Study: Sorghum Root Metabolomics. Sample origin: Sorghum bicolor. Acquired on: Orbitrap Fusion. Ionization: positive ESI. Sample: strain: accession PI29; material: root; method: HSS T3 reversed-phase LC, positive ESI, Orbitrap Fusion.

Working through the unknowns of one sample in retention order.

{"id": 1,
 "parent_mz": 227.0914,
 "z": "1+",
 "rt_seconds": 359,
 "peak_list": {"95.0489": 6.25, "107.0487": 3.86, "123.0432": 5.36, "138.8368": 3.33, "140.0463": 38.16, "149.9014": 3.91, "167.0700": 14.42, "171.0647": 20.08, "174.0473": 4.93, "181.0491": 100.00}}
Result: [M+H]+ of C11H14O5; a weak lead is COc1cc(C(=O)CCO)cc(OC)c1O or something close to it. Likely class: Organooxygen compounds. (p = 0.52).
Annotated peaks: 95.0489 C6H7O+; 123.0432 C7H7O2+; 140.0463 C7H8O3+•; 167.0700 C9H11O3+ (C2H4O2 lost); 171.0647 C8H11O4+ (C3H4O lost); 181.0491 C9H9O4+ (C2H6O lost)
Candidates for C11H14O5 [M+H]+, with the chance of each: COc1cc(C(=O)CCO)cc(OC)c1O (30%); 3-hydroxy-1-(3-hydroxy-4,5-dimethoxyphenyl)propan-1-one, COc1cc(C(=O)CCO)cc(O)c1OC (4%); not listed (66%)

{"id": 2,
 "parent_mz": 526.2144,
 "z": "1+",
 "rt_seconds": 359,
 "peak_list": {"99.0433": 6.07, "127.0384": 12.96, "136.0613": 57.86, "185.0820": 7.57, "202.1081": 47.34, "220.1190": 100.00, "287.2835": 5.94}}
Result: Ion C22H32N5O10+, likely [M+H]+ of C22H31N5O10; structure open. (p = 0.76).
Annotated peaks: 99.0433 C5H7O2+; 127.0384 C6H7O3+; 136.0613 C5H6N5+; 185.0820 C10H9N4+; 202.1081 C10H12N5+; 220.1190 C10H14N5O+

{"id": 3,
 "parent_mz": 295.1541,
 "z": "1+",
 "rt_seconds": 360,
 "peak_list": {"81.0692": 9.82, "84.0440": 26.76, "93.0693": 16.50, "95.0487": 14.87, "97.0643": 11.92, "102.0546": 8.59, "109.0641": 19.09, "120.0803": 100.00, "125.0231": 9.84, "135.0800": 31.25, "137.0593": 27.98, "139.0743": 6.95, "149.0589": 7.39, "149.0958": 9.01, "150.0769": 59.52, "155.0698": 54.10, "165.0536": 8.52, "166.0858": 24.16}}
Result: Low-mass fragments fit 155.0698 C8H11O3+, 149.0958 C10H13O+, 137.0593 C8H9O2+, 135.0800 C9H11O+, 125.0231 C6H5O3+, 120.0803 C8H10N+, 109.0641 C7H9O+, 102.0546 C4H8NO2+, 97.0643 C6H9O+, 95.0487 C6H7O+, 93.0693 C7H9+, 84.0440 C4H6NO+, 81.0692 C6H9+.

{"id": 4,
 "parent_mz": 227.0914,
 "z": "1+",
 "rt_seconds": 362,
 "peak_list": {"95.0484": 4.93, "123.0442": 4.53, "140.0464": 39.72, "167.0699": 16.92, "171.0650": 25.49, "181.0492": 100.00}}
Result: [M+H]+ of C11H14O5; a weak lead is COc1cc(C(=O)CCO)cc(OC)c1O or something close to it. Likely class: Organooxygen compounds. (p = 0.52).
Annotated peaks: 95.0484 C6H7O+; 123.0442 C7H7O2+; 140.0464 C7H8O3+•; 167.0699 C9H11O3+ (C2H4O2 lost); 171.0650 C8H11O4+ (C3H4O lost); 181.0492 C9H9O4+ (C2H6O lost)
Candidates for C11H14O5 [M+H]+, with the chance of each: COc1cc(C(=O)CCO)cc(OC)c1O (30%); 3-hydroxy-1-(3-hydroxy-4,5-dimethoxyphenyl)propan-1-one, COc1cc(C(=O)CCO)cc(O)c1OC (4%); not listed (66%)

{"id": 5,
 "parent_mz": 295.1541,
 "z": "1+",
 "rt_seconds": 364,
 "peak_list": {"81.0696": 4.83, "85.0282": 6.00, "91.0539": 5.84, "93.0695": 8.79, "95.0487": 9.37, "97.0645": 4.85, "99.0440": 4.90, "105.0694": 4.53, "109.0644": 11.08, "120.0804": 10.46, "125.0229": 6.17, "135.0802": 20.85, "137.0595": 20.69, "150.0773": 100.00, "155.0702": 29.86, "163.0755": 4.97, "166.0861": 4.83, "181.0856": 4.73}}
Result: Low-mass fragments fit 155.0702 C8H11O3+, 137.0595 C8H9O2+, 135.0802 C9H11O+, 125.0229 C6H5O3+, 120.0804 C8H10N+, 109.0644 C7H9O+, 95.0487 C6H7O+, 93.0695 C7H9+, 91.0539 C7H7+, 85.0282 C4H5O2+.

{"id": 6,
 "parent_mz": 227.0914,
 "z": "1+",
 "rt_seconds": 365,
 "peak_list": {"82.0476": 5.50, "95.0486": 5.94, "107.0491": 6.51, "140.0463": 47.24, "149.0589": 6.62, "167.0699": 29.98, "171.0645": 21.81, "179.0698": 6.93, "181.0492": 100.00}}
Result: [M+H]+ of C11H14O5; a weak lead is COc1cc(C(=O)CCO)cc(OC)c1O or something close to it. Likely class: Organooxygen compounds. (p = 0.52).
Annotated peaks: 95.0486 C6H7O+; 107.0491 C7H7O+; 140.0463 C7H8O3+•; 149.0589 C9H9O2+ (C2H6O3 lost); 167.0699 C9H11O3+ (C2H4O2 lost); 171.0645 C8H11O4+ (C3H4O lost); 179.0698 C10H11O3+ (CH4O2 lost); 181.0492 C9H9O4+ (C2H6O lost)
Candidates for C11H14O5 [M+H]+, with the chance of each: COc1cc(C(=O)CCO)cc(OC)c1O (30%); 3-hydroxy-1-(3-hydroxy-4,5-dimethoxyphenyl)propan-1-one, COc1cc(C(=O)CCO)cc(O)c1OC (4%); not listed (66%)

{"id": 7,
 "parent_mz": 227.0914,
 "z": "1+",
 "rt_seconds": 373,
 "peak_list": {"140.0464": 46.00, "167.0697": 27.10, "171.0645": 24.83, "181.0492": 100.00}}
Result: Ion C11H15O5+, likely [M+H]+ of C11H14O5; structure open. (p = 0.89).
Annotated peaks: 140.0464 C7H8O3+•; 167.0697 C9H11O3+ (C2H4O2 lost); 171.0645 C8H11O4+ (C3H4O lost); 181.0492 C9H9O4+ (C2H6O lost)

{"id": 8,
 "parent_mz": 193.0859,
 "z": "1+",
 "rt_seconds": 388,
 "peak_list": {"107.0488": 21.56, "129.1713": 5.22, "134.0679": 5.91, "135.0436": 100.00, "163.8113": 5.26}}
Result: Ion C11H13O3+, likely [M+H]+ of C11H12O3; structure open. (p = 0.89).
Annotated peaks: 107.0488 C7H7O+ (C4H6O2 lost); 135.0436 C8H7O2+ (C3H6O lost)
Candidates for C11H12O3 [M+H]+, with the chance of each: Helional, CC(C=O)Cc1ccc2c(c1)OCO2 (28%); Piperonyl acetone, CC(=O)CCc1ccc2c(c1)OCO2 (6%); not listed (66%)

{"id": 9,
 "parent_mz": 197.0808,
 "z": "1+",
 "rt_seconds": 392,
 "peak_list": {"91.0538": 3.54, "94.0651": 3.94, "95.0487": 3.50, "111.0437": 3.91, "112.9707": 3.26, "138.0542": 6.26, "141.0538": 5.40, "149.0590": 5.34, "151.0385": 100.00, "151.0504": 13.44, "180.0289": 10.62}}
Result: [M+H]+ of C10H12O4; best candidate, uncertain: beta-Hydroxypropiovanillone, COc1cc(C(=O)CCO)ccc1O. Likely class: Organooxygen compounds. (p = 0.66).
Annotated peaks: 141.0538 C7H9O3+ (C3H4O lost); 149.0590 C9H9O2+ (CH4O2 lost); 151.0385 C8H7O3+ (C2H6O lost)
Candidates for C10H12O4 [M+H]+, with the chance of each: beta-Hydroxypropiovanillone, COc1cc(C(=O)CCO)ccc1O (66%); Ethyl vanillate, CCOC(=O)c1ccc(O)c(OC)c1 (4%); not listed (30%)

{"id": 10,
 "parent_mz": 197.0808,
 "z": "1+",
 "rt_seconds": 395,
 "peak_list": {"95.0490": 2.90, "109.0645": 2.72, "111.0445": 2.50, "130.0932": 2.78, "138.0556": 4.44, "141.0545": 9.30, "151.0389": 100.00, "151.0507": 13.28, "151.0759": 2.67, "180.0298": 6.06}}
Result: [M+H]+ of C10H12O4; best candidate, uncertain: beta-Hydroxypropiovanillone, COc1cc(C(=O)CCO)ccc1O. Likely class: Organooxygen compounds. (p = 0.67).
Annotated peaks: 141.0545 C7H9O3+ (C3H4O lost); 151.0389 C8H7O3+ (C2H6O lost)
Candidates for C10H12O4 [M+H]+, with the chance of each: beta-Hydroxypropiovanillone, COc1cc(C(=O)CCO)ccc1O (67%); Ethyl vanillate, CCOC(=O)c1ccc(O)c(OC)c1 (4%); not listed (29%)

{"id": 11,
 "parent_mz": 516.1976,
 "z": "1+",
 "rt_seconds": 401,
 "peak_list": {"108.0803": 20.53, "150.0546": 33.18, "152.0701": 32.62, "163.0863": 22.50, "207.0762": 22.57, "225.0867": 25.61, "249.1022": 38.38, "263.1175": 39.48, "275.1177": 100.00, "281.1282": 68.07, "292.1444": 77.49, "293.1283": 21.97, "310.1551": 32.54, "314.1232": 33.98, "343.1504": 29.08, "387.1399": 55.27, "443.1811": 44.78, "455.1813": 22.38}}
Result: Ion C25H30N3O9+, likely [M+H]+ of C25H29N3O9; structure open. (p = 0.87).
Annotated peaks: 108.0803 C7H10N+; 150.0546 C8H8NO2+; 152.0701 C8H10NO2+; 163.0863 C9H11N2O+; 207.0762 C10H11N2O3+; 225.0867 C10H13N2O4+; 249.1022 C16H13N2O+; 263.1175 C17H15N2O+; 275.1177 C18H15N2O+; 281.1282 C17H17N2O2+; 293.1283 C18H17N2O2+; 310.1551 C20H22O3+•; 314.1232 C14H20NO7+; 443.1811 C23H27N2O7+ (C2H3NO2 lost)
Candidates for C25H29N3O9 [M+H]+, with the chance of each: Cc1ncc(COC2OC(CO)C(O)C(O)C2O)c(C2NC(C(=O)O)Cc3c2[nH]c2ccccc32)c1O (in silico) (21%); not listed (79%)

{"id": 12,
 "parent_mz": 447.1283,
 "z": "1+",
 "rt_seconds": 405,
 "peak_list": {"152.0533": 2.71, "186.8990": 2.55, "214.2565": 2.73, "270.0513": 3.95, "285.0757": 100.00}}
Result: [M+H]+ of C22H22O10; a weak lead is Genkwanin 5-O-beta-glucoside, COc1cc(OC2OC(CO)C(O)C(O)C2O)c2c(=O)cc(-c3ccc(O)cc3)oc2c1 or something close to it. (p = 0.52).
Annotated peaks: 285.0757 C16H13O5+

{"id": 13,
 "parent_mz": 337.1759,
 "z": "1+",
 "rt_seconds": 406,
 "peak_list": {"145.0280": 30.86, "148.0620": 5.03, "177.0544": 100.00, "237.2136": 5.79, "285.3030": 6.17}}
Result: Ion C17H25N2O5+, likely [M+H]+ of C17H24N2O5; structure open. (p = 0.74).
Annotated peaks: 145.0280 C9H5O2+; 177.0544 C10H9O3+

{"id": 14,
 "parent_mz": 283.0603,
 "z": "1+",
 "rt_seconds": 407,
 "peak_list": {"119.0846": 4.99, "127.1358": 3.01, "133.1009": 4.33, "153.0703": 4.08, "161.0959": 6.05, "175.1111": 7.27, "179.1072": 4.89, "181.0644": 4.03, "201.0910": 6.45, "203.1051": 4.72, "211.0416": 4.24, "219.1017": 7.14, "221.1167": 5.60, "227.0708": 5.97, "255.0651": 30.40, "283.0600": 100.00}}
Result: Tentative composition C16H11O5+.

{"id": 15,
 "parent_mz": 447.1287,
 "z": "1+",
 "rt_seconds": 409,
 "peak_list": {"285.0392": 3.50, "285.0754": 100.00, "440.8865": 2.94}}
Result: Ion C22H23O10+, likely [M+H]+ of C22H22O10; structure open. (p = 0.78).
Annotated peaks: 285.0754 C16H13O5+
Candidates for C22H22O10 [M+H]+, with the chance of each: trifolirhizin, OCC1OC(Oc2ccc3c(c2)OCC2c4cc5c(cc4OC32)OCO5)C(O)C(O)C1O (30%); COc1ccc(-c2cc(=O)c3ccc(OC4OC(CO)C(O)C(O)C4O)cc3o2)cc1O (5%); not listed (65%)

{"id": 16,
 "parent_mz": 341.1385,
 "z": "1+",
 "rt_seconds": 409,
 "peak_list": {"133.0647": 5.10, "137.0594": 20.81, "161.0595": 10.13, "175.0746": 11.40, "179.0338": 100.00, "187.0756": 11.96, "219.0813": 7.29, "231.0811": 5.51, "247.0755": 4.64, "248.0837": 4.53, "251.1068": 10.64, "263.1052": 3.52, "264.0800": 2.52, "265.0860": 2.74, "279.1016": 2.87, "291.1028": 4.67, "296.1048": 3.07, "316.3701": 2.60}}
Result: Ion C20H21O5+, likely [M+H]+ of C20H20O5; structure open. (p = 0.72).
Annotated peaks: 133.0647 C9H9O+; 137.0594 C8H9O2+; 161.0595 C10H9O2+; 175.0746 C11H11O2+; 179.0338 C9H7O4+; 187.0756 C12H11O2+; 247.0755 C17H11O2+ (C3H10O3 lost); 251.1068 C17H15O2+ (C3H6O3 lost)

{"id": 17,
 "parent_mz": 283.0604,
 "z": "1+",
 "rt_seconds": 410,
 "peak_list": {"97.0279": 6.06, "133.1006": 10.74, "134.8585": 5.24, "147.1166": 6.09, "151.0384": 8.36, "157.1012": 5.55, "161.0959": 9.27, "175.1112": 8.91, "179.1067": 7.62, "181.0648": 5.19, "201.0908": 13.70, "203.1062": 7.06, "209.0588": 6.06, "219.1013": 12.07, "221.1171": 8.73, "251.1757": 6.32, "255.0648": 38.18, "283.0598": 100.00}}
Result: Tentative composition C16H11O5+.

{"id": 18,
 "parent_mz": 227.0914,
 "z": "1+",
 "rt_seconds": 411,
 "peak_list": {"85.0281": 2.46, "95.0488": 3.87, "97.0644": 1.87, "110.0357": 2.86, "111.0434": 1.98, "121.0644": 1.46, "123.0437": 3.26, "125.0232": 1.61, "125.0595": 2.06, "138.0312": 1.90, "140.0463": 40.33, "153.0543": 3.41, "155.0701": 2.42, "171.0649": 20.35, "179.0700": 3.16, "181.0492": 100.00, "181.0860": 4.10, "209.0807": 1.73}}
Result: [M+H]+ of C11H14O5; a weak lead is COc1cc(C(=O)CCO)cc(OC)c1O or something close to it. Likely class: Organooxygen compounds. (p = 0.52).
Annotated peaks: 140.0463 C7H8O3+•; 171.0649 C8H11O4+ (C3H4O lost); 181.0492 C9H9O4+ (C2H6O lost); 181.0860 C10H13O3+ (CH2O2 lost)
Candidates for C11H14O5 [M+H]+, with the chance of each: COc1cc(C(=O)CCO)cc(OC)c1O (38%); 3-hydroxy-1-(3-hydroxy-4,5-dimethoxyphenyl)propan-1-one, COc1cc(C(=O)CCO)cc(O)c1OC (4%); not listed (58%)

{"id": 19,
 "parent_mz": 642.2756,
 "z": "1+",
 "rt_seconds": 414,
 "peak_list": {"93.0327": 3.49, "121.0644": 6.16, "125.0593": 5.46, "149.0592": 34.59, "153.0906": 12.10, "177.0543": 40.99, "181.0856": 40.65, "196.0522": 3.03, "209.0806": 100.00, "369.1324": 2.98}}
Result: Ion C30H44NO14+, likely [M+NH4]+ of C30H40O14; structure open. (p = 0.90).
Annotated peaks: 121.0644 C8H9O+; 125.0593 C7H9O2+; 149.0592 C9H9O2+; 153.0906 C9H13O2+; 177.0543 C10H9O3+; 181.0856 C10H13O3+; 209.0806 C11H13O4+

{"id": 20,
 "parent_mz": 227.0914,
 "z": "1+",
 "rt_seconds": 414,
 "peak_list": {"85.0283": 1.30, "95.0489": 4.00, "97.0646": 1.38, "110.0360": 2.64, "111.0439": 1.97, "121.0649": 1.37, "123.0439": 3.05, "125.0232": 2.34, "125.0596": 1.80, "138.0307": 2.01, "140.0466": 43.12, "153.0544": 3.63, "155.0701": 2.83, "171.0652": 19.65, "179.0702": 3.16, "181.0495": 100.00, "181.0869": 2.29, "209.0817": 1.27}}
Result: [M+H]+ of C11H14O5; a weak lead is COc1cc(C(=O)CCO)cc(OC)c1O or something close to it. Likely class: Organooxygen compounds. (p = 0.52).
Annotated peaks: 140.0466 C7H8O3+•; 171.0652 C8H11O4+ (C3H4O lost); 181.0495 C9H9O4+ (C2H6O lost)
Candidates for C11H14O5 [M+H]+, with the chance of each: COc1cc(C(=O)CCO)cc(OC)c1O (38%); 3-hydroxy-1-(3-hydroxy-4,5-dimethoxyphenyl)propan-1-one, COc1cc(C(=O)CCO)cc(O)c1OC (4%); not listed (58%)

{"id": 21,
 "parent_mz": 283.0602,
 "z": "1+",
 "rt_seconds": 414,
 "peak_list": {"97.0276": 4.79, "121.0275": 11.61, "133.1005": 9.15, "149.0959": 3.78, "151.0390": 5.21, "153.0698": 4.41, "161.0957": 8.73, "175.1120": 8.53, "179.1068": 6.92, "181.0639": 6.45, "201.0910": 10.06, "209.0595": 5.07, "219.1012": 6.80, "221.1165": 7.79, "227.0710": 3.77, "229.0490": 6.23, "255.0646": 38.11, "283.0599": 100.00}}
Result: Tentative composition C16H11O5+. (p = 0.83).
Annotated peaks: 97.0276 C5H5O2+; 121.0275 C7H5O2+; 151.0390 C8H7O3+; 153.0698 C12H9+; 181.0639 C13H9O+; 209.0595 C14H9O2+ (C2H2O3 lost); 229.0490 C13H9O4+ (C3H2O lost); 255.0646 C15H11O4+ (CO lost); 283.0599 C16H11O5+ (precursor)
Candidates for C16H10O5 [M+H]+, with the chance of each: 5,7-dihydroxy-2-(4-hydroxyphenyl)naphthalene-1,4-dione, O=C1C(c2ccc(O)cc2)=CC(=O)c2c(O)cc(O)cc21 (41%); 6-hydroxy-2-(4-hydroxyphenyl)-4-oxochromene-8-carbaldehyde, O=Cc1cc(O)cc2c(=O)cc(-c3ccc(O)cc3)oc12 (5%); not listed (54%)

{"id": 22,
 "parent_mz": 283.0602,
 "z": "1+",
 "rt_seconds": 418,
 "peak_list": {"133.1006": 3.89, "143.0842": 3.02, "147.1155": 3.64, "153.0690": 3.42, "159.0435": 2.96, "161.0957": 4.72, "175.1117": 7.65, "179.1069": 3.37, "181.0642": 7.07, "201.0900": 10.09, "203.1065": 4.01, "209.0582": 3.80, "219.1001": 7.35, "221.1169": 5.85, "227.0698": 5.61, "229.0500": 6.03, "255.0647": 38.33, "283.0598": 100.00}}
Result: Tentative composition C16H11O5+. (p = 0.83).
Annotated peaks: 153.0690 C12H9+; 159.0435 C10H7O2+; 181.0642 C13H9O+; 209.0582 C14H9O2+ (C2H2O3 lost); 227.0698 C14H11O3+ (C2O2 lost); 255.0647 C15H11O4+ (CO lost); 283.0598 C16H11O5+ (precursor)
Candidates for C16H10O5 [M+H]+, with the chance of each: 5,7-dihydroxy-2-(4-hydroxyphenyl)naphthalene-1,4-dione, O=C1C(c2ccc(O)cc2)=CC(=O)c2c(O)cc(O)cc21 (41%); 6-hydroxy-2-(4-hydroxyphenyl)-4-oxochromene-8-carbaldehyde, O=Cc1cc(O)cc2c(=O)cc(-c3ccc(O)cc3)oc12 (5%); not listed (54%)

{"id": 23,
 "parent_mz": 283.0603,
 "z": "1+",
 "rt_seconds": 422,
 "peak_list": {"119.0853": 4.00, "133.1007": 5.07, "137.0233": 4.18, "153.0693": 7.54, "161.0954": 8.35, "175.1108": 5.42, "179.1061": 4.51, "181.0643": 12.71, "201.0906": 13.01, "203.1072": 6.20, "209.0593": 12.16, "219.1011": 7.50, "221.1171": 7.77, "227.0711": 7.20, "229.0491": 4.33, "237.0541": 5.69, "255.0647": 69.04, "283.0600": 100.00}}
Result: Ion C16H11O5+, likely [M+H]+ of C16H10O5; structure open. (p = 0.73).
Annotated peaks: 137.0233 C7H5O3+; 153.0693 C12H9+; 181.0643 C13H9O+; 209.0593 C14H9O2+ (C2H2O3 lost); 229.0491 C13H9O4+ (C3H2O lost); 237.0541 C15H9O3+ (CH2O2 lost); 255.0647 C15H11O4+ (CO lost); 283.0600 C16H11O5+ (precursor)

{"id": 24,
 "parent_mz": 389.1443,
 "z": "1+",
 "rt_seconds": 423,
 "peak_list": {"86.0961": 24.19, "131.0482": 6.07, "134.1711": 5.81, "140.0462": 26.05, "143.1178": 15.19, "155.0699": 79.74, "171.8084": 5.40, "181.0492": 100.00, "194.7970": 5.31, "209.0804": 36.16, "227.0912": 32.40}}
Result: Mass differences fit C6H10O5 to 227.0912, C6H12O6 to 209.0804. Low-mass fragments fit 155.0699 C8H11O3+, 143.1178 C7H15N2O+, 131.0482 C9H7O+, 86.0961 C5H12N+.

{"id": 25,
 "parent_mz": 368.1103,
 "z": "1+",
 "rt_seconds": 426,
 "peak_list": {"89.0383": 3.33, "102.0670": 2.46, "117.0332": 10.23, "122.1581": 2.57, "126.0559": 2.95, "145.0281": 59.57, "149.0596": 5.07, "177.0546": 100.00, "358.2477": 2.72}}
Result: Ranked ion formulas (unconfirmed): C18H19NNaO6+ (84% of fragment height); C15H23KNO7+ (84% of fragment height).
